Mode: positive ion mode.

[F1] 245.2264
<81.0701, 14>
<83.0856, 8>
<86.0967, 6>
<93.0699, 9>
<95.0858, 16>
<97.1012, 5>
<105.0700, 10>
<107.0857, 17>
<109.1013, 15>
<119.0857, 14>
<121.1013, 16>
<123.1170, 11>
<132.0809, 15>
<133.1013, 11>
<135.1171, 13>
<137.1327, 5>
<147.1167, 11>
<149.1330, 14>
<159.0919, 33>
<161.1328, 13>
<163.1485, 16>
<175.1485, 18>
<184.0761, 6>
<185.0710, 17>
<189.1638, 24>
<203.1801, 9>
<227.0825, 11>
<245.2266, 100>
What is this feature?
Losses from the precursor: C3H6 to 203.1801, C4H8 to 189.1638. Fragments with one fitting formula: 121.1013 C9H13+, 107.0857 C8H11+, 95.0858 C7H11+. Eluted at 14.0 min.

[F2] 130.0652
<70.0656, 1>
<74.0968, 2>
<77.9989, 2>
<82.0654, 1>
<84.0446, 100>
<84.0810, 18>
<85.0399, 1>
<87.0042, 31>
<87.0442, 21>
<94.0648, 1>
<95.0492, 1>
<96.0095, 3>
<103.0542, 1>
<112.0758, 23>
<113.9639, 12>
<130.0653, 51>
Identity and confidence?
Composition C9H8N+; not identified further. May be an in-source fragment. Some main peaks are unassigned, so the spectrum may be mixed. Eluted at 14.1 min.

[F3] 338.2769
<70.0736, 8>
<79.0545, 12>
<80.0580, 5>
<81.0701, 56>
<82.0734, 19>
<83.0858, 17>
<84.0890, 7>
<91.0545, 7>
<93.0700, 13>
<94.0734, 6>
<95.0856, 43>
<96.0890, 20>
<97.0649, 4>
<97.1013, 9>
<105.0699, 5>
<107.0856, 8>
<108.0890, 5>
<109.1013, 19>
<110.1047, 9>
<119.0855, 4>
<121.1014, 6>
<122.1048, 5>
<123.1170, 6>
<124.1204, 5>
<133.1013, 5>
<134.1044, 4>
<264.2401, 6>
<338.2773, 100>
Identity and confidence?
Tentatively the lipid MG 18:2 (C21H38O4, [M+H-H2O]+). What was isolated is the M+1 isotope of that ion. (p = 0.53). Eluted at 13.4 min.

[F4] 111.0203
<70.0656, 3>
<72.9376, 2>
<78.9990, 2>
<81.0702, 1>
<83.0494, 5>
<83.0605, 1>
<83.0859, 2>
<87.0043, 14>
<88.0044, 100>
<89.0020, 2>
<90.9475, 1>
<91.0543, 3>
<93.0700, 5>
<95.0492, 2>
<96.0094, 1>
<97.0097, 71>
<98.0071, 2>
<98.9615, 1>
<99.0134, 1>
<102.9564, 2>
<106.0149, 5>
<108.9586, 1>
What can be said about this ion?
Unknown. Eluted at 13.6 min.

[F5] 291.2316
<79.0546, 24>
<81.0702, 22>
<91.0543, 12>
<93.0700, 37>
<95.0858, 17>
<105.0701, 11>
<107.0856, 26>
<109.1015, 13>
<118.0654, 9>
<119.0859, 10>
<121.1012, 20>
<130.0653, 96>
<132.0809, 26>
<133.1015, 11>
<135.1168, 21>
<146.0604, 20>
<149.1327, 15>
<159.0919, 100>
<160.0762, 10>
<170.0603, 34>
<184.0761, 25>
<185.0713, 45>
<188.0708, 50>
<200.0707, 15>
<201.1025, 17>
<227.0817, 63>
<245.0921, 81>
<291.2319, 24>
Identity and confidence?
Composition C19H31O2+; not identified further. This scan alone may not settle the call. Some main peaks are unassigned, so the spectrum may be mixed. Eluted at 14.0 min.

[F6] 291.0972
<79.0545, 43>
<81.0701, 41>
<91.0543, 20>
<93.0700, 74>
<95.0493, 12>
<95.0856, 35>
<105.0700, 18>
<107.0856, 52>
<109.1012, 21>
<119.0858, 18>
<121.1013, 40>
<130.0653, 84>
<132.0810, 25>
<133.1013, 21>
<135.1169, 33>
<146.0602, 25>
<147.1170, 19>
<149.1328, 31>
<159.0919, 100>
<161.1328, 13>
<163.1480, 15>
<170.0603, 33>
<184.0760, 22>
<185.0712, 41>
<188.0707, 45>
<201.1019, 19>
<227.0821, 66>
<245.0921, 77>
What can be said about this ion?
Fragments: 245.0921 C13H13N2O3+, 159.0919 C10H11N2+, 130.0653 C9H8N+. Tentatively Malonyltryptophan, O=C(O)CC(=O)NC(Cc1c[nH]c2ccccc12)C(=O)O or a related isomer (C14H14N2O5, [M+H]+). (p = 0.58). Eluted at 14.0 min.
Ranked candidates for C14H14N2O5 [M+H]+: Malonyltryptophan, O=C(O)CC(=O)NC(Cc1c[nH]c2ccccc12)C(=O)O, p=34%; not listed, p=66%

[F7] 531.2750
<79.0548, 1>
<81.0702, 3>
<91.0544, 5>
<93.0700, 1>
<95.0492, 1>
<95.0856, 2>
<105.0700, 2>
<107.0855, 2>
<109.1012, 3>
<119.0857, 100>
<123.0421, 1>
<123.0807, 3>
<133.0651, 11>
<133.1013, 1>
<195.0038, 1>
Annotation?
Ranked ion formulas (unconfirmed): C33H39O6+, score 0.74; C21H43N2O13+, score 0.08. If C33H39O6+: peaks explained: 133.0651 C9H9O+, 119.0857 C9H11+. Eluted at 13.7 min.

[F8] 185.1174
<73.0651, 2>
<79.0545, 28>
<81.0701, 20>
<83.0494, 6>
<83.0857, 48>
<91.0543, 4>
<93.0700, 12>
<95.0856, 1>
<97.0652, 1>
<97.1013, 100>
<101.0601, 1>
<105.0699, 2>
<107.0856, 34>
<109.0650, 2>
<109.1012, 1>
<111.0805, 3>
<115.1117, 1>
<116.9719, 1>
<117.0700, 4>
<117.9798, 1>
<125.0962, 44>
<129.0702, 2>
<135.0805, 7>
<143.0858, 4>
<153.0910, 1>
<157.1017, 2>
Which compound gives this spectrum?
Peaks explained: 125.0962 C8H13O+, 107.0856 C8H11+, 97.1013 C7H13+, 83.0857 C6H11+, 81.0701 C6H9+, 79.0545 C6H7+. [M+H-H2O]+ of C10H18O4; best candidate, uncertain: COC(=O)CCCCCCCC(=O)O. (p = 0.60). Eluted at 13.5 min.
Ranked candidates for C10H18O4 [M+H-H2O]+: COC(=O)CCCCCCCC(=O)O, p=60%; Sebacic acid, O=C(O)CCCCCCCCC(=O)O, p=6%; not listed, p=34%

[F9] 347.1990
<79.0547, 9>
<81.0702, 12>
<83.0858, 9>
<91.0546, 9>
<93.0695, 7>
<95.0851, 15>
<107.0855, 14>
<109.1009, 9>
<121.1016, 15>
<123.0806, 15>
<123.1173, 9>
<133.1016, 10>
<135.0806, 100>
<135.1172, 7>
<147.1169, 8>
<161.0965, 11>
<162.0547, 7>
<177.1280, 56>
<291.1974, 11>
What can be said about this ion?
Fragments with one fitting formula: 135.0806 C9H11O+, 123.0806 C8H11O+, 121.1016 C9H13+. Eluted at 13.5 min.

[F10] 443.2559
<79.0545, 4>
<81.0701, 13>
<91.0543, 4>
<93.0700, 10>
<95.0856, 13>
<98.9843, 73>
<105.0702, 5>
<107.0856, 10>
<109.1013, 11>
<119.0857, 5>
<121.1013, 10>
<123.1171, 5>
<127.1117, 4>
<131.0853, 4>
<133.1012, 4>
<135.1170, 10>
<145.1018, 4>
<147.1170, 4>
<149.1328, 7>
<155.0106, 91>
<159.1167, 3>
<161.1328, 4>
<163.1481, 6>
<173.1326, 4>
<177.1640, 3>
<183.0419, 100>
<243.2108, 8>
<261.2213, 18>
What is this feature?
Best ion formula, uncertain: C23H40O6P+. Another ion of the same compound would help confirm this. (p = 0.77). Eluted at 13.4 min.

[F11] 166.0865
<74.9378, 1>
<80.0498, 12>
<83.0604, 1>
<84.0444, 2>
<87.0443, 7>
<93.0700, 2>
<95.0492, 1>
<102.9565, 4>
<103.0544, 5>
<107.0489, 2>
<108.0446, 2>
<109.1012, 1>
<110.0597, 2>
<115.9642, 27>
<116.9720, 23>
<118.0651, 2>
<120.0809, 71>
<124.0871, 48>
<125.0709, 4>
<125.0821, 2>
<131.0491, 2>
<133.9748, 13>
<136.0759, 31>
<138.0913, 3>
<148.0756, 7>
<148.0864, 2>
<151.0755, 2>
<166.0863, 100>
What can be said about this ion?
Peaks explained: 148.0756 C9H10NO+, 136.0759 C8H10NO+, 120.0809 C8H10N+, 103.0544 C8H7+, 87.0443 C4H7O2+, 80.0498 C5H6N+. Likely formula C9H11NO2 ([M+H]+, ion C9H12NO2+). (p = 0.72). Eluted at 13.7 min.
Ranked candidates for C9H11NO2 [M+H]+: Phenylalanine, NC(Cc1ccccc1)C(=O)O, p=9%; 3-(hydroxymethyl)-6,7-dihydro-5H-indolizin-8-one, O=C1CCCn2c(CO)ccc21, p=3%; not listed, p=88%

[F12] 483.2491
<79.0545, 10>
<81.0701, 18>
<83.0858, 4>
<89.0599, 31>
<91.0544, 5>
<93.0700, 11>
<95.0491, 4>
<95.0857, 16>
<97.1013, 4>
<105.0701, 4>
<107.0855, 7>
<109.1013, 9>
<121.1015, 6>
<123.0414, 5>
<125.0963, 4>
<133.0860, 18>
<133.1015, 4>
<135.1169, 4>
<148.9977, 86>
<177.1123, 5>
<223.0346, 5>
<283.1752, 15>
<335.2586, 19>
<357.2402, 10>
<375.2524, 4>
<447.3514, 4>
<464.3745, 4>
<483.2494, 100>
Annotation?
Ranked ion formulas (unconfirmed): C27H35N2O6+, score 0.83; C23H41NaO7P+, score 0.09. Top candidate: [M+H]+ of C27H34N2O6. If C27H35N2O6+: peaks explained: 95.0857 C7H11+, 81.0701 C6H9+. Eluted at 13.7 min.

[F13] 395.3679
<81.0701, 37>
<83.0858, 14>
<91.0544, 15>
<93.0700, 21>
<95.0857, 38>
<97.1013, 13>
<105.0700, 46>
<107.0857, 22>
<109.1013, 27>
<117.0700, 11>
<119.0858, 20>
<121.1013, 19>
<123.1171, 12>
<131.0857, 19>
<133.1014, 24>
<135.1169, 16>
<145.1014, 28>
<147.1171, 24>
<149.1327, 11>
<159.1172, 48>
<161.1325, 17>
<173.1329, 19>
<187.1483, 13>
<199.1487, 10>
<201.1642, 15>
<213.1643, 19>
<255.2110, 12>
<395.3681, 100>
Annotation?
Main product ions: 159.1172 C12H15+, 105.0700 C8H9+, 95.0857 C7H11+. Likely formula C29H50O2 ([M+H-2H2O]+, ion C29H47+). (p = 0.85). Eluted at 13.3 min.

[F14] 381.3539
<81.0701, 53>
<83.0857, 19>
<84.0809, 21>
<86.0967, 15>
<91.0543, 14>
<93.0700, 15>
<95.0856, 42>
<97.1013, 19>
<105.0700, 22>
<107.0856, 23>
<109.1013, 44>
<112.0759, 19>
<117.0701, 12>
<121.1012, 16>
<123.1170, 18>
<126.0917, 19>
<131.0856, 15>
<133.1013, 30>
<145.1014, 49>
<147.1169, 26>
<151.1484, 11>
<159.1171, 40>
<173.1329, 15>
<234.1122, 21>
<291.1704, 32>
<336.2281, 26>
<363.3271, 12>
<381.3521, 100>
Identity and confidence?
Fragments with one fitting formula: 145.1014 C11H13+, 109.1013 C8H13+, 81.0701 C6H9+. Eluted at 13.9 min.

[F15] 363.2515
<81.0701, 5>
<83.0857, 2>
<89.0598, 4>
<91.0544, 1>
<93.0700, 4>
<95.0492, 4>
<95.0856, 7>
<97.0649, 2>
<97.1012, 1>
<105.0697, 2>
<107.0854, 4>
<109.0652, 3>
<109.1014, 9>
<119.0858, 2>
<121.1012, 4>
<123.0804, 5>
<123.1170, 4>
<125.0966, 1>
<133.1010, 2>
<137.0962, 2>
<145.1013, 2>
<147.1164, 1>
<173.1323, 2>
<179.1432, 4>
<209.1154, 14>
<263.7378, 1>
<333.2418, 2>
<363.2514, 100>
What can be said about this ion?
Main product ions: 209.1154 C10H18NaO3+, 109.1014 C8H13+, 95.0856 C7H11+, 81.0701 C6H9+. Best ion formula, uncertain: C20H36NaO4+. (p = 0.70). Eluted at 13.4 min.

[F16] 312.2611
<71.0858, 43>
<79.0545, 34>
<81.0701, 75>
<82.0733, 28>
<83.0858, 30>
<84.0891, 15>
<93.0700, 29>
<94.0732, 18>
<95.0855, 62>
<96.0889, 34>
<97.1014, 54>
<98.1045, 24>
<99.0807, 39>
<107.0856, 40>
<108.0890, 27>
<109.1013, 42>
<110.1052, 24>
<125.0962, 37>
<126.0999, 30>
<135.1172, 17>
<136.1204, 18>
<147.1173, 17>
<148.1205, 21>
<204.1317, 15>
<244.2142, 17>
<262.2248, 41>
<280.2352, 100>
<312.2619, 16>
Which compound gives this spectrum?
Best ion formula, uncertain: C19H35O3+. What was isolated is the M+1 isotope of that ion. (p = 0.85). Eluted at 13.9 min.

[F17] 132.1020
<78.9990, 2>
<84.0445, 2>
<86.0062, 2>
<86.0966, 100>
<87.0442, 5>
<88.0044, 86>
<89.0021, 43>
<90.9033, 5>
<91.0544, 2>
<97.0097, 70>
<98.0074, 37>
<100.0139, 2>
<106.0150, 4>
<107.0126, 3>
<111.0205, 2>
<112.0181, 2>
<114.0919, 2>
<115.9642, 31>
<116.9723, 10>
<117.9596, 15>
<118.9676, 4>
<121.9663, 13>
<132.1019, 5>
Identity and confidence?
Main product ions: 87.0442 C4H7O2+, 86.0966 C5H12N+. Tentatively Leucine, CC(C)CC(N)C(=O)O or a related isomer (C6H13NO2, [M+H]+). Some main peaks are unassigned, so the spectrum may be mixed. Eluted at 13.7 min.

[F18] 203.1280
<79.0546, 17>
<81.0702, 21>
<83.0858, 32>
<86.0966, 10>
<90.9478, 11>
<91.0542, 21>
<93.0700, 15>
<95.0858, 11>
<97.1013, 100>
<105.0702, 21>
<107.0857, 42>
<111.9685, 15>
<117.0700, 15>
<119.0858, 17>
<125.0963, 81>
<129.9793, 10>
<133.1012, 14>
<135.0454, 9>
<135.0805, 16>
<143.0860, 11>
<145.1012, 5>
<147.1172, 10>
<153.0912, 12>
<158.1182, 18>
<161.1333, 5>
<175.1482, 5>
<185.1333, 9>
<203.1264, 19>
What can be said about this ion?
Fragments with one fitting formula: 125.0963 C8H13O+, 97.1013 C7H13+, 83.0858 C6H11+. Eluted at 13.5 min.

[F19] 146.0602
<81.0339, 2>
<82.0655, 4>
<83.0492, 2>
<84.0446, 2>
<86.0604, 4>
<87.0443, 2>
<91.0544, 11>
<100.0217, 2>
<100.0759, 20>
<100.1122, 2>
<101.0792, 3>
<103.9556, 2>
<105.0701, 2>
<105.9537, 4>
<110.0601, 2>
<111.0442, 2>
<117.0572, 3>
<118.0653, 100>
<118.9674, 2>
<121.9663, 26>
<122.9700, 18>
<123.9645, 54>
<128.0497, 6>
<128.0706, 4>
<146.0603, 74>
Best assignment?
Main product ions: 118.0653 C8H8N+, 91.0544 C7H7+. Composition C9H8NO+; not identified further. Eluted at 14.2 min.

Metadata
Organism: Solanum lycopersicum
Acquired on: Q Exactive
Preparation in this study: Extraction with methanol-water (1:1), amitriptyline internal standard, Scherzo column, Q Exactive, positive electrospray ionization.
This injection: material: Mesocarp; method: Scherzo column, positive ESI, Q Exactive; extract: methanol-water (1:1)
Study: Tomato Endophyte Positive Mode
MassIVE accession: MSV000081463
